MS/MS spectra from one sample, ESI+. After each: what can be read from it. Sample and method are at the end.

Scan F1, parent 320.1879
[142.1582,36] [C9H20N+ (C9H7ClN2 lost)]
[143.1676,7]
[164.0164,5]
[181.1017,5]
[191.0334,12]
[247.0429,8]
[247.0985,100] [C14H16ClN2+ (C4H11N lost)]
[248.1004,18]
[249.0659,6]
[249.0947,24]
Interpretation: Likely Chloroquine, CCN(CC)CCCC(C)Nc1ccnc2cc(Cl)ccc12 (C18H26ClN3, [M+H]+). Class: Quinolines and derivatives. RT 2.5 min.
Candidates for C18H26ClN3 [M+H]+, with the chance of each: Chloroquine, CCN(CC)CCCC(C)Nc1ccnc2cc(Cl)ccc12, p=88%; none of these, p=12%

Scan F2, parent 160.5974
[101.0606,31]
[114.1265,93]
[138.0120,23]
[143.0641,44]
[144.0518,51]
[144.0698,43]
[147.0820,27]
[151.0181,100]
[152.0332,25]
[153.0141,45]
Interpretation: Unknown. RT 3.0 min.

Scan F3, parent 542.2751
[131.0857,70] [C10H11+]
[145.0973,86]
[148.0072,77] [C4H6NO3S+]
[201.1302,68] [C11H21OS+]
[211.1466,56] [C16H19+]
[259.1817,65]
[367.2320,94]
[524.2658,56] [C27H42NO7S+ (H2O lost)]
[525.2653,68]
[540.2114,100]
Interpretation: Best ion formula, uncertain: C27H44NO8S+. This ion alone may not settle the call. RT 4.1 min.

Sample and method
Source given for the study: animalia
Acquired on: maXis
Preparation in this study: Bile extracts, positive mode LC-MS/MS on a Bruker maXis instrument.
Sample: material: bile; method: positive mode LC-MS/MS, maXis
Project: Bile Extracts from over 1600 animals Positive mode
Keywords: Bile Acids, Animals, Bile Salts
